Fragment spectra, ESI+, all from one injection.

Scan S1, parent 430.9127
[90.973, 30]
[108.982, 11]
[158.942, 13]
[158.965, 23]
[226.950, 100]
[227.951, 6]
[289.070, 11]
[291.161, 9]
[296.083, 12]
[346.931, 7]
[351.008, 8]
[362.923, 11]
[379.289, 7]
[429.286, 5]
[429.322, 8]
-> Likely inorganic or metal-containing ion. Estimated probability 0.80. Eluted at 14.6 min.

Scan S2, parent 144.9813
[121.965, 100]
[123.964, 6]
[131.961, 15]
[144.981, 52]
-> Likely inorganic or metal-containing ion. Estimated probability 0.80. Eluted at 14.6 min.

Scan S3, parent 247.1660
[83.057, 3]
[121.963, 3]
[124.086, 100] "C6H10N3+"
[125.093, 16]
[140.985, 3]
[148.066, 4]
[148.083, 5]
[150.101, 3]
[163.987, 7]
[165.115, 2]
[165.983, 3]
[181.005, 2]
[183.005, 3]
[188.001, 3]
[189.116, 8]
[190.054, 4]
[225.002, 3]
[247.163, 12]
-> The ion is C12H19N6+. This scan alone may not settle the call. Estimated probability 0.96. Eluted at 14.6 min.

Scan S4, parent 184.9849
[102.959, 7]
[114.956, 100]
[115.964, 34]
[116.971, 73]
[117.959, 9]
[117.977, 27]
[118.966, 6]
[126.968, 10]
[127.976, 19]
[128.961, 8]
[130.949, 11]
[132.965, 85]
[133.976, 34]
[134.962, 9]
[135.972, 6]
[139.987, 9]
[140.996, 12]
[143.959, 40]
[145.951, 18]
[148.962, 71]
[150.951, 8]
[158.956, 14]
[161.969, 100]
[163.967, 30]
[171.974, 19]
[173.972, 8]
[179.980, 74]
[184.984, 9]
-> Likely inorganic or metal-containing ion. Estimated probability 0.80. Eluted at 14.7 min.

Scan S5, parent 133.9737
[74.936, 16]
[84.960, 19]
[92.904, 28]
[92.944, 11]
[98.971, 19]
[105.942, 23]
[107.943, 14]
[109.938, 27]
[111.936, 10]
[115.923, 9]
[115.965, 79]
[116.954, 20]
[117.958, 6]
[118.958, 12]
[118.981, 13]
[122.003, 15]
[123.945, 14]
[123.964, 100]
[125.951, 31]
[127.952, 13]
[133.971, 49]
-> Likely inorganic or metal-containing ion. This scan alone may not settle the call. Estimated probability 0.78. Eluted at 14.7 min.

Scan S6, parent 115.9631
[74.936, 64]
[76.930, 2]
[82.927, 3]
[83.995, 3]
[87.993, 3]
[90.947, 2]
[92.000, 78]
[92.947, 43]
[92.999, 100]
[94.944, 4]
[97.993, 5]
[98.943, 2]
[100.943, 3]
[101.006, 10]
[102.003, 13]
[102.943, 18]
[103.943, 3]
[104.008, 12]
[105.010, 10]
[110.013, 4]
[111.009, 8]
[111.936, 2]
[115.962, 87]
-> Likely inorganic or metal-containing ion. This scan alone may not settle the call. Estimated probability 0.77. Eluted at 14.7 min.

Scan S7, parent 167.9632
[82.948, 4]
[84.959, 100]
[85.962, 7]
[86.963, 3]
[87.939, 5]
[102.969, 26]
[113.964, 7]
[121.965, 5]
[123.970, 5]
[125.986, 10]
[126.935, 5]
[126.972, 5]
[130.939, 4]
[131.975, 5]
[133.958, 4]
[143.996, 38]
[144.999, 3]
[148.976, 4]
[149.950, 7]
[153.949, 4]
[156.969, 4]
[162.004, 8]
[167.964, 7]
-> Likely inorganic or metal-containing ion. Estimated probability 0.80. Eluted at 14.7 min.

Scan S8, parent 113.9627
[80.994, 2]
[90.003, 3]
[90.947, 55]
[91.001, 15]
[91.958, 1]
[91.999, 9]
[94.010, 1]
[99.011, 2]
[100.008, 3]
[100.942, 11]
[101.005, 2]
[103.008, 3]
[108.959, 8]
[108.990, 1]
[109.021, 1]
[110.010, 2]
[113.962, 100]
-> Probably not a sample metabolite as such: iron adduct ion, FeC2H4NO+. This scan alone may not settle the call. Estimated probability 0.94. Eluted at 14.7 min.

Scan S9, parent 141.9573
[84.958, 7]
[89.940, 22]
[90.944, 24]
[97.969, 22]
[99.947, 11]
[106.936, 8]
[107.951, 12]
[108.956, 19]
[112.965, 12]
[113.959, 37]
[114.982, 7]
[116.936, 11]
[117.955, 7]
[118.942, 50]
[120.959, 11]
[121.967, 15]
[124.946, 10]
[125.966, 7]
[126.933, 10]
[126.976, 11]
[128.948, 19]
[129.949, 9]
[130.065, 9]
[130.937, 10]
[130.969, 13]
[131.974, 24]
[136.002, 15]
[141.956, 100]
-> Likely inorganic or metal-containing ion. This scan alone may not settle the call. Estimated probability 0.78. Eluted at 14.7 min.

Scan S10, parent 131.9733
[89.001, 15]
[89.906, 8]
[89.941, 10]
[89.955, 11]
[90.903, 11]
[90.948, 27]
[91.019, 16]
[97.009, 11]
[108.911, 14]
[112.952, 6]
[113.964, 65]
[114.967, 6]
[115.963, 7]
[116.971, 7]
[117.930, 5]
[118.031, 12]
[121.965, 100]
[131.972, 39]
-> Probably not a sample metabolite as such: iron adduct ion, FeC2H6NO2+. This scan alone may not settle the call. Estimated probability 0.95. Eluted at 14.7 min.

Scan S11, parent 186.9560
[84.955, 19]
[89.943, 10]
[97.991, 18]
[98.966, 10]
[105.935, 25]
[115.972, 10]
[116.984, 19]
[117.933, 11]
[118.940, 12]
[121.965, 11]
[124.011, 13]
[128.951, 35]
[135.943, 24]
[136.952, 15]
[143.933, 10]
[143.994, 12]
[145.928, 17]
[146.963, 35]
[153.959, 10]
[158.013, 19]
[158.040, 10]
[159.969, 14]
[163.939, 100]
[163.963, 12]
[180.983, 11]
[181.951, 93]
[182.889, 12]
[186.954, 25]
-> Likely inorganic or metal-containing ion. This scan alone may not settle the call. Estimated probability 0.78. Eluted at 14.8 min.

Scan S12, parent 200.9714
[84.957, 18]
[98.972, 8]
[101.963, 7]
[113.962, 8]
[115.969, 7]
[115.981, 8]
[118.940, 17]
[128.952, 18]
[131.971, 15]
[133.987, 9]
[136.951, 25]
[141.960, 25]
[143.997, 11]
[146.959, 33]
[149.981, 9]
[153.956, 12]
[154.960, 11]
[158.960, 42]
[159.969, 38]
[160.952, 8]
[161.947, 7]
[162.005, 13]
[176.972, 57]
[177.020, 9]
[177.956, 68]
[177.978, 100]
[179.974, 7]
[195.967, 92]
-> Likely inorganic or metal-containing ion. Estimated probability 0.80. Eluted at 14.8 min.

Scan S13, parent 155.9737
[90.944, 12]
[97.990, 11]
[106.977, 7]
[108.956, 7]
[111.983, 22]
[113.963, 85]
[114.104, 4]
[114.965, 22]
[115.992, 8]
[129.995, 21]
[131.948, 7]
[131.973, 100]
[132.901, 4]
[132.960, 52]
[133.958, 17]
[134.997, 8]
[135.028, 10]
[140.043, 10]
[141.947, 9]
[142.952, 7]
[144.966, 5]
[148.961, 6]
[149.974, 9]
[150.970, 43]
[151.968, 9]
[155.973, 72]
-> Likely inorganic or metal-containing ion. Estimated probability 0.80. Eluted at 14.9 min.

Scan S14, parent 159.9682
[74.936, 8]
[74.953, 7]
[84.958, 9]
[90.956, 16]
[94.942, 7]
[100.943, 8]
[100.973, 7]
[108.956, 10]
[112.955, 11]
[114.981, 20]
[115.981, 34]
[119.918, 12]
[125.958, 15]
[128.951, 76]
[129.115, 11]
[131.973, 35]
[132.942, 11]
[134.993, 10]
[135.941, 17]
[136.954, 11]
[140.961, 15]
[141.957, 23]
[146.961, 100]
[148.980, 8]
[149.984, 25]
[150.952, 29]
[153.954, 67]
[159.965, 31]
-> Likely inorganic or metal-containing ion. This scan alone may not settle the call. Estimated probability 0.78. Eluted at 14.9 min.

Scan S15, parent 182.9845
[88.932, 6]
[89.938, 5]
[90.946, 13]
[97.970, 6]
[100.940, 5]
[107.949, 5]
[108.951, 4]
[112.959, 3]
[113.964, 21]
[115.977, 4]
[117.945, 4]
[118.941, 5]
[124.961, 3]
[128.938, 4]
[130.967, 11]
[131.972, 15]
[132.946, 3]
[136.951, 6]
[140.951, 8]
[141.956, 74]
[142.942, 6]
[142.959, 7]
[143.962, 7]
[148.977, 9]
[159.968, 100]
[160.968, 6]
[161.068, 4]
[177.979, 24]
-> Likely inorganic or metal-containing ion. Estimated probability 0.80. Eluted at 14.9 min.

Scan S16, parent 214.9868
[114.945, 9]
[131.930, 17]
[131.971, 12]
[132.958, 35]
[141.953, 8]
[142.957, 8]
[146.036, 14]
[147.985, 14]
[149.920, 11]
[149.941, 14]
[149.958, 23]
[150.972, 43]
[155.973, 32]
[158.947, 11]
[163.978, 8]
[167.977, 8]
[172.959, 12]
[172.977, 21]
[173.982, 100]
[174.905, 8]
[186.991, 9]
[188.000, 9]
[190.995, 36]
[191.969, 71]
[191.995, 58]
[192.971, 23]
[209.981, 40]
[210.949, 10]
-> Likely inorganic or metal-containing ion. This scan alone may not settle the call. Estimated probability 0.78. Eluted at 14.9 min.

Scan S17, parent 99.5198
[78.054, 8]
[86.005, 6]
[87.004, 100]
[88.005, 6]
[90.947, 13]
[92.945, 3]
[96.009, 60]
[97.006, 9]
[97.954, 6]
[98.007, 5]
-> Formula: undetermined. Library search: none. Eluted at 15.0 min.

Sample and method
Species: Citrus medica
Acquired on: maXis 4G
Material: leaf
Extract: ethanol
Strain: Citron
Study: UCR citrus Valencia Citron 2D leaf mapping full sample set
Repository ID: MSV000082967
